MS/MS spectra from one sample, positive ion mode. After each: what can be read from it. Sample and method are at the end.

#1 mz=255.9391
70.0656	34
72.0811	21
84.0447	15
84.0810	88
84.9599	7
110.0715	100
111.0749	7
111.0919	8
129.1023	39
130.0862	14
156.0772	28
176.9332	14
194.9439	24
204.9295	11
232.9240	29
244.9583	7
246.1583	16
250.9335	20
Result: Reads as inorganic or metal-containing ion. This scan alone may not settle the call. (p = 0.78). Elutes at 13 s.

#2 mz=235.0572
60.0449	45	C2H6NO+
70.0656	19	C4H8N+
72.0811	11	C4H10N+
74.0604	34	C3H8NO+
84.0446	21	C4H6NO+
84.0810	100	C5H10N+
85.0843	8
86.0967	19	C5H12N+
101.1075	9	C5H13N2+
102.0549	7	C4H8NO2+
106.0502	11
110.0714	14	C5H8N3+
129.1024	69	C6H13N2O+
130.0501	18
130.0865	37
147.1130	38
148.0606	24
235.0572	46	precursor
Result: Best ion formula, uncertain: C6H13KN4NaO2+. Another ion of the same compound would help confirm this. (p = 0.89). Elutes at 16 s.

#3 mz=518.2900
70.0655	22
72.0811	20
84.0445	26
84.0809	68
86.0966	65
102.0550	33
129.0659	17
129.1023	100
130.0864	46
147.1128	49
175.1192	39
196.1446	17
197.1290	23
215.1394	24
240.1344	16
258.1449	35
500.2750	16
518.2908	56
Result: Small ions: 147.1128 C6H15N2O2+, 130.0864 C6H12NO2+, 129.1023 C6H13N2O+, 129.0659 C5H9N2O2+, 102.0550 C4H8NO2+, 86.0966 C5H12N+, 84.0809 C5H10N+, 84.0445 C4H6NO+, 72.0811 C4H10N+, 70.0655 C4H8N+. Elutes at 18 s.

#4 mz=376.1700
70.0655	9	C4H8N+
72.0811	30	C4H10N+
84.0445	12	C4H6NO+
84.0809	26	C5H10N+
86.0965	100	C5H12N+
102.0550	12	C4H8NO2+
129.1023	26	C6H13N2O+
130.0863	19	C6H12NO2+
134.0448	16	C4H8NO4+
147.0764	7	C5H11N2O3+
147.1128	23	C6H15N2O2+
175.1191	10
183.1126	8	C9H15N2O2+
197.1288	8	C10H17N2O2+
201.1235	17	C9H17N2O3+
215.1391	23	C10H19N2O3+
243.1337	9	C11H19N2O4+
245.0767	10	C9H13N2O6+
Result: [M+H]+ of C15H25N3O8; a weak lead is Leu-Asp-Glu, CC(C)CC(N)C(=O)NC(CC(=O)O)C(=O)NC(CCC(=O)O)C(=O)O or something close to it. Class: Polypeptides. (p = 0.52). Elutes at 26 s.
Ranked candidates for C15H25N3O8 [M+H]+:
- Leu-Asp-Glu, CC(C)CC(N)C(=O)NC(CC(=O)O)C(=O)NC(CCC(=O)O)C(=O)O: 0.08
- Leu-Glu-Asp, CC(C)CC(N)C(=O)NC(CCC(=O)O)C(=O)NC(CC(=O)O)C(=O)O: 0.08
- something else: 0.84

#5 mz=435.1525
70.0654	54	C4H8N+
72.0810	100	C4H10N+
84.0445	33	C4H6NO+
84.0809	39	C5H10N+
86.0967	63	C5H12N+
104.0528	22
110.0713	27	C5H8N3+
116.0706	12	C5H10NO2+
120.0807	51	C8H10N+
129.1017	42	C6H13N2O+
130.0651	13	C9H8N+
136.0758	30	C8H10NO+
143.1180	25	C7H15N2O+
150.0589	14
159.0915	64	C10H11N2+
168.0766	39	C7H10N3O2+
170.0603	29	C11H8NO+
175.1190	38	C6H15N4O2+
Result: [M+H]+ of C19H22N4O8; probably NC(Cc1c[nH]c2ccccc12)C(=O)NC(CC(=O)O)C(=O)NC(CC(=O)O)C(=O)O or a near isomer. (p = 0.73). Elutes at 63 s.
Ranked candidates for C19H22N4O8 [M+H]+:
- NC(Cc1c[nH]c2ccccc12)C(=O)NC(CC(=O)O)C(=O)NC(CC(=O)O)C(=O)O: 0.73
- something else: 0.27

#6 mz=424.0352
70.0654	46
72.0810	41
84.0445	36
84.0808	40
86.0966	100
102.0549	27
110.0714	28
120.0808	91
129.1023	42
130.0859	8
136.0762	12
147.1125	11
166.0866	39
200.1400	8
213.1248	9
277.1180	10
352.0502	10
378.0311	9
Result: Small ions: 147.1125 C6H15N2O2+, 136.0762 C8H10NO+, 129.1023 C6H13N2O+, 120.0808 C8H10N+, 110.0714 C5H8N3+, 102.0549 C4H8NO2+, 86.0966 C5H12N+, 84.0808 C5H10N+, 84.0445 C4H6NO+, 72.0810 C4H10N+, 70.0654 C4H8N+. Ranked ion formulas (unconfirmed): C13H19BrN3O8+ (score 0.09, explains 91%). Elutes at 98 s.

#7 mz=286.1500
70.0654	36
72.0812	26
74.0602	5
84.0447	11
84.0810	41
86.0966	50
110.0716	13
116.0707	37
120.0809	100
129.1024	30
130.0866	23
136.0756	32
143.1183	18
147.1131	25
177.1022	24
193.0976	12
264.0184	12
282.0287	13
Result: Small ions: 147.1131 C6H15N2O2+, 143.1183 C7H15N2O+, 129.1024 C6H13N2O+, 86.0966 C5H12N+, 84.0810 C5H10N+, 84.0447 C4H6NO+, 72.0812 C4H10N+, 70.0654 C4H8N+. Ranked ion formulas (unconfirmed): C10H24NO8+ (score 0.17, explains 62%). Elutes at 112 s.

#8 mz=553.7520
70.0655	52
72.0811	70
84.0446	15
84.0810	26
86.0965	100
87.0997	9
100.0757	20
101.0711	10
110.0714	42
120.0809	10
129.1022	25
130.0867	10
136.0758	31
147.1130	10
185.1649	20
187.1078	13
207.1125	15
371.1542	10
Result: Small ions: 147.1130 C6H15N2O2+, 136.0758 C8H10NO+, 130.0867 C6H12NO2+, 129.1022 C6H13N2O+, 120.0809 C8H10N+, 110.0714 C5H8N3+, 101.0711 C4H9N2O+, 100.0757 C5H10NO+, 86.0965 C5H12N+, 84.0810 C5H10N+, 84.0446 C4H6NO+, 72.0811 C4H10N+, 70.0655 C4H8N+. Elutes at 142 s.

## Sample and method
Organism: Mus musculus
Acquired on: Q Exactive
Extract: methanol-water (1:1)
Method: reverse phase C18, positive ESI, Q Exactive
Study: ABX 3D Mouse Plates 1-16
Repository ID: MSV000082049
